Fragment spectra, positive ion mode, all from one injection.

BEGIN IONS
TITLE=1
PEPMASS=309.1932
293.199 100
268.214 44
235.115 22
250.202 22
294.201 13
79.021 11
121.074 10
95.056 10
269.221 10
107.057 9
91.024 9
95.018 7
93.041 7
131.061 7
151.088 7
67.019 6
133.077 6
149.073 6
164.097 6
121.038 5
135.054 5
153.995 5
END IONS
Small ions: 133.077 C8H9N2+, 131.061 C8H7N2+. Formula: undetermined. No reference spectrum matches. Retention time: 109 s.

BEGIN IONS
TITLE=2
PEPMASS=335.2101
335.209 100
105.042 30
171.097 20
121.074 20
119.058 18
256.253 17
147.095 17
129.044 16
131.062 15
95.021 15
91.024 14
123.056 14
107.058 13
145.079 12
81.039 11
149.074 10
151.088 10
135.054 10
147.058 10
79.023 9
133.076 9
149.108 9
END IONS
Small ions: 149.108 C9H13N2+, 133.076 C8H9N2+. Formula: undetermined. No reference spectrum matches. Retention time: 72 s.

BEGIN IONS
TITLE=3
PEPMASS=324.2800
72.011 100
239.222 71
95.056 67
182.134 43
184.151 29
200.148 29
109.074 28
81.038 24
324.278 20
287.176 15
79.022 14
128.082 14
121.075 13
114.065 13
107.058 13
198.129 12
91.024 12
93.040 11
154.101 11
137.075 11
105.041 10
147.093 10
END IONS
Formula: undetermined. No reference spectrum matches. Retention time: 207 s.

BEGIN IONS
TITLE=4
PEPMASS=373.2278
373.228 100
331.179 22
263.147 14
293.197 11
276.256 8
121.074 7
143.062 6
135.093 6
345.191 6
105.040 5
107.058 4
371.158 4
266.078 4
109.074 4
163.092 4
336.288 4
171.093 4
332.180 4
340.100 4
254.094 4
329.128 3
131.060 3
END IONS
Precursor loses C3H6 to 331.179. Formula: undetermined. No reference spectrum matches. Retention time: 153 s.

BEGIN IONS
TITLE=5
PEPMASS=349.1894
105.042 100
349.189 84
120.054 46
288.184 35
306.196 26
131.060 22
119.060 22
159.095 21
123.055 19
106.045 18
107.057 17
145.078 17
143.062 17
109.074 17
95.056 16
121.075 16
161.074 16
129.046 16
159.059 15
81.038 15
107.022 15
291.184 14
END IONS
Small ions: 131.060 C8H7N2+, 123.055 C6H7N2O+, 119.060 C7H7N2+. Formula: undetermined. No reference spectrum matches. Retention time: 29 s.

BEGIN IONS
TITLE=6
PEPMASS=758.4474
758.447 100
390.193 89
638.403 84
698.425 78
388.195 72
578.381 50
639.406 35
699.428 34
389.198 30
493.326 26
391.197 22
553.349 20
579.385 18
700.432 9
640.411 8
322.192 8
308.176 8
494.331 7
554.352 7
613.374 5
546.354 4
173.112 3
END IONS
Precursor loses C2H4O2 to 698.425, C6H12O6 to 578.381. Formula: undetermined. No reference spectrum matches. Retention time: 183 s.

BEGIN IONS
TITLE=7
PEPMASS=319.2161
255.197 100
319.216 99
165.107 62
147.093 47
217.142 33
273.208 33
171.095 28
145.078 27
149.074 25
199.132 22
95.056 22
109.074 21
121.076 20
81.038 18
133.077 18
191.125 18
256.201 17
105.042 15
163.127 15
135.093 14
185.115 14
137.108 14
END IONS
Small ions: 137.108 C8H13N2+, 133.077 C8H9N2+, 121.076 C7H9N2+. Formula: undetermined. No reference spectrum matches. Retention time: 140 s.

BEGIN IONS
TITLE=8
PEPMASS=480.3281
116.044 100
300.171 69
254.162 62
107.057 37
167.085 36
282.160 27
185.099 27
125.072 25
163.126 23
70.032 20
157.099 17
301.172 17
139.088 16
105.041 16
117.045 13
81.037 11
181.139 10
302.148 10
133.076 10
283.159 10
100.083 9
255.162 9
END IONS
Small ions: 133.076 C8H9N2+. Formula: undetermined. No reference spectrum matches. Retention time: 96 s.

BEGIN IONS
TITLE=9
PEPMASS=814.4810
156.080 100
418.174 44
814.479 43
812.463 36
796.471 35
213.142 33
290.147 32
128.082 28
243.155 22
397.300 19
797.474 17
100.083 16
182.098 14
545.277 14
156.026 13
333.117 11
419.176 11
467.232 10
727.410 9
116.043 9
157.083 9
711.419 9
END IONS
Precursor loses H2O to 796.471. Small ions: 128.082 C5H10N3O+. Formula: undetermined. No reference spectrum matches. Retention time: 139 s.

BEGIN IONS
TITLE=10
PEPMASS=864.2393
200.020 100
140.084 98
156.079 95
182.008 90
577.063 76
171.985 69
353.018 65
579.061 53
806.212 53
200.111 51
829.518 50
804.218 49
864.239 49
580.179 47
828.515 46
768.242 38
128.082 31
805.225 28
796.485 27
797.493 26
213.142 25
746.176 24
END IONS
Precursor loses C2H4O2 to 804.218. Small ions: 128.082 C5H10N3O+. Formula: undetermined. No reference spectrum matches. Retention time: 147 s.

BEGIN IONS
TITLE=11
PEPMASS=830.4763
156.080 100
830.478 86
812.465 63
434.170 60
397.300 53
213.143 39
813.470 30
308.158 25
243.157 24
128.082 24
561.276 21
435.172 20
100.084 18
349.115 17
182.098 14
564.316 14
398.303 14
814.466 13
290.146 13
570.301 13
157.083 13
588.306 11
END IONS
Precursor loses H2O to 812.465. Small ions: 128.082 C5H10N3O+. Formula: undetermined. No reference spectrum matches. Retention time: 115 s.

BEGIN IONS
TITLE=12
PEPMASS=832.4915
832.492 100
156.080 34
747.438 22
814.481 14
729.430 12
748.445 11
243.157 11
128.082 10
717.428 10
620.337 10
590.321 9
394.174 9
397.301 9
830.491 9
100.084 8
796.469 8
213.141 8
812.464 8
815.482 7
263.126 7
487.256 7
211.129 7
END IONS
Precursor loses H2O to 814.481, 2 H2O to 796.469. Formula: undetermined. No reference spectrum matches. Retention time: 76 s.

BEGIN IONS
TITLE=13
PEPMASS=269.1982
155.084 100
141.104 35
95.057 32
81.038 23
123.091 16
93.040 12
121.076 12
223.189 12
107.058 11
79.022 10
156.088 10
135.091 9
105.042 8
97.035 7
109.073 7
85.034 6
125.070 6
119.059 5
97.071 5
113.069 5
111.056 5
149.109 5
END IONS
Small ions: 135.091 C8H11N2+, 121.076 C7H9N2+. Formula: undetermined. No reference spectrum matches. Retention time: 115 s.

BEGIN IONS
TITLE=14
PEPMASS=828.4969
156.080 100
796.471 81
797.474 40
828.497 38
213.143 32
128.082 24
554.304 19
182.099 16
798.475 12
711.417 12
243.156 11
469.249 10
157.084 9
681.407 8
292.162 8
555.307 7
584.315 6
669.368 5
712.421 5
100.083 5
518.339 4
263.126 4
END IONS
Precursor loses CH4O to 796.471. Small ions: 128.082 C5H10N3O+. Formula: undetermined. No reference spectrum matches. Retention time: 158 s.

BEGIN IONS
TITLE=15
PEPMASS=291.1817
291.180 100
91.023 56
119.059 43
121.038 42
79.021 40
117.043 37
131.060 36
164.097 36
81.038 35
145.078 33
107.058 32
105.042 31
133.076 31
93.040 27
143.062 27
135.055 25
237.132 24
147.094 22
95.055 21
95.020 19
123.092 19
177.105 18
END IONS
Small ions: 133.076 C8H9N2+, 131.060 C8H7N2+, 123.092 C7H11N2+. Formula: undetermined. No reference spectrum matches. Retention time: 111 s.

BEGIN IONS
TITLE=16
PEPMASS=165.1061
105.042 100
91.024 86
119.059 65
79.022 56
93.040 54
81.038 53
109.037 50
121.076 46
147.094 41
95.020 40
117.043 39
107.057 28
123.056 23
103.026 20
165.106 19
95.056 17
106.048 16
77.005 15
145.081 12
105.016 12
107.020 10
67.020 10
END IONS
Precursor loses H2O to 147.094. Formula: undetermined. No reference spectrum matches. Retention time: 33 s.

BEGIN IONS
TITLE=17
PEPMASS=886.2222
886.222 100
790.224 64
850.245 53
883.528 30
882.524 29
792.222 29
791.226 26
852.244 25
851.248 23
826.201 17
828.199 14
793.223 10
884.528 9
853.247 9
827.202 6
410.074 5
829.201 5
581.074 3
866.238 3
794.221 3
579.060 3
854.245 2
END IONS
Precursor loses HCl to 850.245, C2H4O2 to 826.201. Formula: undetermined. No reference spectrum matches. Retention time: 143 s.

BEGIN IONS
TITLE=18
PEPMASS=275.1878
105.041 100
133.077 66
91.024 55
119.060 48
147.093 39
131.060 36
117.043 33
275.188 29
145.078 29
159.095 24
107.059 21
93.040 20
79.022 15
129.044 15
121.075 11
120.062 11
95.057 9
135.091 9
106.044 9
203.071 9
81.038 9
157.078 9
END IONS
Small ions: 133.077 C8H9N2+, 131.060 C8H7N2+, 129.044 C8H5N2+, 119.060 C7H7N2+. Formula: undetermined. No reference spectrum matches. Retention time: 54 s.

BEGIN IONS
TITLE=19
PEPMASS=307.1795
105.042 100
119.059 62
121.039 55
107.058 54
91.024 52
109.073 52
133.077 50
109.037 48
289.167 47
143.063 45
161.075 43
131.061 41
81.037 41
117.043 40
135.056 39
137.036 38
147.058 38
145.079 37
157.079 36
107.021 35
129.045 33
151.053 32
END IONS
Small ions: 131.061 C8H7N2+, 129.045 C8H5N2+. Formula: undetermined. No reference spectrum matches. Retention time: 26 s.

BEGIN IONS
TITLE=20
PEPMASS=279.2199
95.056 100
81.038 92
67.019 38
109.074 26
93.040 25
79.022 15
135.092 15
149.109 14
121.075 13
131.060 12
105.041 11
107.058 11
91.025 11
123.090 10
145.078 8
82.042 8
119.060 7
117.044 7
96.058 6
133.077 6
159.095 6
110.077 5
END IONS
Formula: undetermined. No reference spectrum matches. Retention time: 141 s.

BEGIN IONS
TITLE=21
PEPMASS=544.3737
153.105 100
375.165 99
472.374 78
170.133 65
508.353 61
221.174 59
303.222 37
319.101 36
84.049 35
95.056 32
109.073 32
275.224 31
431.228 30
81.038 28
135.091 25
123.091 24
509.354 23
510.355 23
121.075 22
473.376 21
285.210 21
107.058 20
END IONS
Small ions: 135.091 C8H11N2+, 123.091 C7H11N2+. Formula: undetermined. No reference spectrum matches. Retention time: 207 s.

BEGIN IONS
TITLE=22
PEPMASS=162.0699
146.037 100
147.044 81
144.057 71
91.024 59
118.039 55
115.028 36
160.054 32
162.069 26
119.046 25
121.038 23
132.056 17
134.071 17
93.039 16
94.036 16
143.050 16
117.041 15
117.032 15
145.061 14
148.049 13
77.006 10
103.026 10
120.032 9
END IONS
Formula: undetermined. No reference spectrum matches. Retention time: 17 s.

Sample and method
Species: Moorena bouillonii
MS platform: impact HD
Study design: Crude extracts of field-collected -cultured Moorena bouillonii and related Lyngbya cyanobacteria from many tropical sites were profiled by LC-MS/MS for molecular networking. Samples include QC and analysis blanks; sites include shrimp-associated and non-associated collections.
Run details: setting: Guam; shrimp association: nonshrimp; material: cyanobacterial biomass; extract: dichloromethane-methanol (2:1); latitude and longitude as deposited: 13.45 N, 144.66 E
Title: Moorena bouillonii extracts
Repository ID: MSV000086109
